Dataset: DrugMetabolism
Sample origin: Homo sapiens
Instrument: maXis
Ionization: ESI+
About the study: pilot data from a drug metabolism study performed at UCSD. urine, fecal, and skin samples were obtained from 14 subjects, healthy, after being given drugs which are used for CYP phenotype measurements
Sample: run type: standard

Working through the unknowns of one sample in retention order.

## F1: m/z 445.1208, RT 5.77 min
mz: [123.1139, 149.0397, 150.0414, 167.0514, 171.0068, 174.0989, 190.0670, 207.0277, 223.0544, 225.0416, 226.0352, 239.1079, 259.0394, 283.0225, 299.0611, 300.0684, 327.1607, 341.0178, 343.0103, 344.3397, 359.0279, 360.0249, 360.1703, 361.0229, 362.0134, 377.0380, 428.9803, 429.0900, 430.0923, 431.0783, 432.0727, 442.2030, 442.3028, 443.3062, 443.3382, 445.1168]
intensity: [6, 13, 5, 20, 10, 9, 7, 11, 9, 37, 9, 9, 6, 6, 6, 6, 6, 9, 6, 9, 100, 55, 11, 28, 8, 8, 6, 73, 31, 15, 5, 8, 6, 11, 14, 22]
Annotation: Reads as siloxane background ion. Estimated probability 0.95.

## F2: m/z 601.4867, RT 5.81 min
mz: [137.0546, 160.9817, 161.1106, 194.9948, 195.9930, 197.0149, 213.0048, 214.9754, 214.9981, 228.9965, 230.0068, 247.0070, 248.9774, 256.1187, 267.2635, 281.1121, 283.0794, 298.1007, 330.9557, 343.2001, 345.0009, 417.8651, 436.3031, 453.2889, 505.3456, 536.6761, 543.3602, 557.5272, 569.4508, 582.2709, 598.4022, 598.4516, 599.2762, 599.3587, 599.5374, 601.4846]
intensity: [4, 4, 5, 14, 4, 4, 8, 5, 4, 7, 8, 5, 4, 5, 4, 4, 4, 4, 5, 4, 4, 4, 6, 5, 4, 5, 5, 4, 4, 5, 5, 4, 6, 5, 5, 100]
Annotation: Ion formula probably C36H66NaO5+. This ion alone may not settle the call.

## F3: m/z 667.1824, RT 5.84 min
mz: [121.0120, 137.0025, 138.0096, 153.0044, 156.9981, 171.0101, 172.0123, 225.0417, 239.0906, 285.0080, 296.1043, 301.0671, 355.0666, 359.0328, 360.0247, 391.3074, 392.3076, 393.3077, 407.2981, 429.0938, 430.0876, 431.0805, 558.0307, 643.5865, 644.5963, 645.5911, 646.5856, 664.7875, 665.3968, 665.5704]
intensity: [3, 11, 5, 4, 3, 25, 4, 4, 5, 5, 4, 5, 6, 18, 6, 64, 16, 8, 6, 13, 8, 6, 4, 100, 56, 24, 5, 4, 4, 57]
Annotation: Ion formula probably C30H35O17+. This scan alone may not settle the call. Some main peaks are unassigned, so the spectrum may be mixed.

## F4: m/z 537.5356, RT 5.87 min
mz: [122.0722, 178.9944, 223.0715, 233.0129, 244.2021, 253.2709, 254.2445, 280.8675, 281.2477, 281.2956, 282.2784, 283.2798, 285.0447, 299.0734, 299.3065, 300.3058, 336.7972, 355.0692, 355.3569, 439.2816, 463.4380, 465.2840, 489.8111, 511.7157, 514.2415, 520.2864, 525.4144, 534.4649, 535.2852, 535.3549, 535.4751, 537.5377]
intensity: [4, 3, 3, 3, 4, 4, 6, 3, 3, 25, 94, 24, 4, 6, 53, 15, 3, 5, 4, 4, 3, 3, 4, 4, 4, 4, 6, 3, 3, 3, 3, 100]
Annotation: [M+H]+ of C34H68N2O2; a weak lead is N-[2-(hexadecanoylamino)ethyl]hexadecanamide, CCCCCCCCCCCCCCCC(=O)NCCNC(=O)CCCCCCCCCCCCCCC or something close to it. Class: Fatty Acyls. This scan alone may not settle the call. Estimated probability 0.60.
Candidates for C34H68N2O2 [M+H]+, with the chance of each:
N-[2-(hexadecanoylamino)ethyl]hexadecanamide, CCCCCCCCCCCCCCCC(=O)NCCNC(=O)CCCCCCCCCCCCCCC, p=60%
other, p=40%

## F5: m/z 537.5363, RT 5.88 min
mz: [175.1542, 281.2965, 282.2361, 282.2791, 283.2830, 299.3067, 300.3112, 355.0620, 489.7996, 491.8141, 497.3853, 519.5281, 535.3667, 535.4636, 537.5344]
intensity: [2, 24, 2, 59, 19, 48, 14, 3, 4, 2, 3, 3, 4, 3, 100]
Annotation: Fragment formulas: 519.5281 C34H67N2O+, 299.3067 C18H39N2O+, 282.2791 C18H36NO+, 281.2965 C18H37N2+. [M+H]+ of C34H68N2O2; a weak lead is N-[2-(hexadecanoylamino)ethyl]hexadecanamide, CCCCCCCCCCCCCCCC(=O)NCCNC(=O)CCCCCCCCCCCCCCC or something close to it. Class: Fatty Acyls. Estimated probability 0.65.
Candidates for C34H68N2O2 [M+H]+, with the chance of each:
N-[2-(hexadecanoylamino)ethyl]hexadecanamide, CCCCCCCCCCCCCCCC(=O)NCCNC(=O)CCCCCCCCCCCCCCC, p=65%
other, p=35%

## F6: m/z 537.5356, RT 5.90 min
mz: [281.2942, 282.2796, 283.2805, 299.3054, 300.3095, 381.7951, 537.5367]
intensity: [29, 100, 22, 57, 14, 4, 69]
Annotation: Fragments: 299.3054 C18H39N2O+, 282.2796 C18H36NO+, 281.2942 C18H37N2+. [M+H]+ of C34H68N2O2; a weak lead is N-[2-(hexadecanoylamino)ethyl]hexadecanamide, CCCCCCCCCCCCCCCC(=O)NCCNC(=O)CCCCCCCCCCCCCCC or something close to it. Class: Fatty Acyls. Estimated probability 0.63.
Candidates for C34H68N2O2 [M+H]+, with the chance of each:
N-[2-(hexadecanoylamino)ethyl]hexadecanamide, CCCCCCCCCCCCCCCC(=O)NCCNC(=O)CCCCCCCCCCCCCCC, p=63%
other, p=37%

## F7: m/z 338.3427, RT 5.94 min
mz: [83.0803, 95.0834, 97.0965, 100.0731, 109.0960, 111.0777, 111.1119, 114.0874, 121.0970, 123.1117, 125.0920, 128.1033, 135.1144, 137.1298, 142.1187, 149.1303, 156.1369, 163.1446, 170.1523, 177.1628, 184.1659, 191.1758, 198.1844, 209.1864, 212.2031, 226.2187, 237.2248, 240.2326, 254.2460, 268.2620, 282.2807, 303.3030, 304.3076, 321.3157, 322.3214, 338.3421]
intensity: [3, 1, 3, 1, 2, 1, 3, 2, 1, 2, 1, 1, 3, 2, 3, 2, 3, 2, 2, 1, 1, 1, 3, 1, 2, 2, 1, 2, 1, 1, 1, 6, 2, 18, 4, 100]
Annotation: Losses from the precursor: NH3 to 321.3157, H2O + NH3 to 303.3030. A weak lead: FA 22:1 amide, C22H43NO, [M+H]+. This scan alone may not settle the call. Estimated probability 0.54.

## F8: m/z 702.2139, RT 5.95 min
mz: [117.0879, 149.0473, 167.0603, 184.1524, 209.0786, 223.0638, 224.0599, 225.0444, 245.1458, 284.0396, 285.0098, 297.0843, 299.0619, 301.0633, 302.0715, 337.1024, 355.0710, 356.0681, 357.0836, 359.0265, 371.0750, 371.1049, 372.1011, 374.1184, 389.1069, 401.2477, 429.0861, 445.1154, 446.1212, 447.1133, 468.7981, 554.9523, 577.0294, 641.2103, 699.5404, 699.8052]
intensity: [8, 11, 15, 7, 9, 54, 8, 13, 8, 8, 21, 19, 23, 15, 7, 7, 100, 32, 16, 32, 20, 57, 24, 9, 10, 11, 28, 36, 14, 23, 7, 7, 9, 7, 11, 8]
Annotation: Reads as siloxane background ion. This scan alone may not settle the call. Estimated probability 0.93.

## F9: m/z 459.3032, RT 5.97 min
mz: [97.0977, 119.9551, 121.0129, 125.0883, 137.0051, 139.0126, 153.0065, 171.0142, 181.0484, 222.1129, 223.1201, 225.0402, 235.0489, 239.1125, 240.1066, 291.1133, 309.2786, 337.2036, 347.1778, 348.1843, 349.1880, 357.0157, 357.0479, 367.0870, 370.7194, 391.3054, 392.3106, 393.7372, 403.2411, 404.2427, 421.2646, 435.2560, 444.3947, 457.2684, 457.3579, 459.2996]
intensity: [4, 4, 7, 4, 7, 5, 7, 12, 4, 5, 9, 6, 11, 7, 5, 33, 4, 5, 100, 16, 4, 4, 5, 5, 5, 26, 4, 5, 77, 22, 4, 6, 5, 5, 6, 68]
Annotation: Losses from the precursor: C4H8 to 403.2411. Ion formula probably C30H39N2O2+. This scan alone may not settle the call.

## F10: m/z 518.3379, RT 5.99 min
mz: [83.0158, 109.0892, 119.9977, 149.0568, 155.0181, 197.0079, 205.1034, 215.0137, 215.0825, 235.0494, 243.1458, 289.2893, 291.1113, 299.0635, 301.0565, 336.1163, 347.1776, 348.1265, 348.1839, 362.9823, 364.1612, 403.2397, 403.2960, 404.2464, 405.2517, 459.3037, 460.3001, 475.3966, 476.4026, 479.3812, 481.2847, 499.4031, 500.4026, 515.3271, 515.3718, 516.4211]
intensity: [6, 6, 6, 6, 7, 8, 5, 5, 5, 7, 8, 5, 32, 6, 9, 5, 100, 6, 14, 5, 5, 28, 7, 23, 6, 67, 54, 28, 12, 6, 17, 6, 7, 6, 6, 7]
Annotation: Peaks explained: 460.3001 C27H43NO3P+, 459.3037 C28H44O3P+, 403.2397 C24H36O3P+, 347.1776 C20H28O3P+, 291.1113 C16H20O3P+, 235.0494 C12H12O3P+. Ion formula probably C30H49NO4P+. Estimated probability 0.74.

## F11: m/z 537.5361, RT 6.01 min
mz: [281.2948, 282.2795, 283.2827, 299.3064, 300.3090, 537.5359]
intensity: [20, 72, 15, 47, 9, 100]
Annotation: Fragment formulas: 299.3064 C18H39N2O+, 282.2795 C18H36NO+, 281.2948 C18H37N2+. [M+H]+ of C34H68N2O2; a weak lead is N-[2-(hexadecanoylamino)ethyl]hexadecanamide, CCCCCCCCCCCCCCCC(=O)NCCNC(=O)CCCCCCCCCCCCCCC or something close to it. Class: Fatty Acyls. Estimated probability 0.68.
Candidates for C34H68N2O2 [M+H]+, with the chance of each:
N-[2-(hexadecanoylamino)ethyl]hexadecanamide, CCCCCCCCCCCCCCCC(=O)NCCNC(=O)CCCCCCCCCCCCCCC, p=68%
other, p=32%

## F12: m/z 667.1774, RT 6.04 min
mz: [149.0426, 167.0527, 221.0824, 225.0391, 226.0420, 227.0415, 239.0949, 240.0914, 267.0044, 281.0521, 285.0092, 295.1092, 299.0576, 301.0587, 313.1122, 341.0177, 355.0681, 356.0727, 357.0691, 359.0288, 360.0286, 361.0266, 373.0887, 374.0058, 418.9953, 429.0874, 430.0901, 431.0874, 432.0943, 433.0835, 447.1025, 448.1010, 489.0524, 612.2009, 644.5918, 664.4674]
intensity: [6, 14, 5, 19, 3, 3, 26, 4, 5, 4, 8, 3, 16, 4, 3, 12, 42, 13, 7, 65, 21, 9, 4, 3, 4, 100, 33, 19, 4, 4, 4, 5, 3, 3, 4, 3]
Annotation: Reads as siloxane background ion. Estimated probability 0.95.

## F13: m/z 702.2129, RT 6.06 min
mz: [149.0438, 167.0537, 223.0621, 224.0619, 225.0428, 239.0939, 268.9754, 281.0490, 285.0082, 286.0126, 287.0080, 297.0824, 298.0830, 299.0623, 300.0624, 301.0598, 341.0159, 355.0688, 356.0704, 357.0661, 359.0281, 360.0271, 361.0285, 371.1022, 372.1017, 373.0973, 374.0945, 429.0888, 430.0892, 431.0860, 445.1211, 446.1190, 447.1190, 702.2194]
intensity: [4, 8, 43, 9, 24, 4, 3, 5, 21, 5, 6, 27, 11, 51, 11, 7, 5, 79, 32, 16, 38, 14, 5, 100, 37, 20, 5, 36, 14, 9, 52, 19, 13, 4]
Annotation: Reads as siloxane background ion. Estimated probability 0.95.

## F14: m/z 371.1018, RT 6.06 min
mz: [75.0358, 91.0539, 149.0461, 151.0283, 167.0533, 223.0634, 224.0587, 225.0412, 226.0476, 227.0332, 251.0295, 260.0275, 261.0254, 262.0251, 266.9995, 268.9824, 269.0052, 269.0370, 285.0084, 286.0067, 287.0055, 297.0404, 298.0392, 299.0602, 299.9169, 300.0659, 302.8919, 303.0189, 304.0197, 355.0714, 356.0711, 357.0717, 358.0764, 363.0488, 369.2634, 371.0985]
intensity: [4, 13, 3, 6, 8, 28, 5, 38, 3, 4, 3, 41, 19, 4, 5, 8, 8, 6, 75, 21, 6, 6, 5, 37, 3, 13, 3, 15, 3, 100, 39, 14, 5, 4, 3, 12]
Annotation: Reads as siloxane background ion. Estimated probability 0.95.

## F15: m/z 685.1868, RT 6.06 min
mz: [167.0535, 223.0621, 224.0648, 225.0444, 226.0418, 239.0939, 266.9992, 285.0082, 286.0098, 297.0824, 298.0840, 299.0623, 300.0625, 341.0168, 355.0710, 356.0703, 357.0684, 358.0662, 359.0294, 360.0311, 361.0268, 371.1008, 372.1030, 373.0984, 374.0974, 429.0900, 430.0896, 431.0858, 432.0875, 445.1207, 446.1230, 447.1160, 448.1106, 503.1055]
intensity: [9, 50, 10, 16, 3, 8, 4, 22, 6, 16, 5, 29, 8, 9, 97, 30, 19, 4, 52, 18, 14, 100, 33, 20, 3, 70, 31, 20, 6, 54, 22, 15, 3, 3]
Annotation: Reads as siloxane background ion. Estimated probability 0.95.

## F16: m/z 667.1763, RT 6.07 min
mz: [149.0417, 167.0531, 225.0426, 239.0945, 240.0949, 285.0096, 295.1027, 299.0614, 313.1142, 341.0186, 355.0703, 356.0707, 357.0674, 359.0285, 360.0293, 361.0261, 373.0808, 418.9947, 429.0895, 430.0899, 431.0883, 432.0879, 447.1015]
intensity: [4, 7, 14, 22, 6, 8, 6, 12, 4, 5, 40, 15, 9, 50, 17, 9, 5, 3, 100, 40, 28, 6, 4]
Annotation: Reads as siloxane background ion. Estimated probability 0.95.
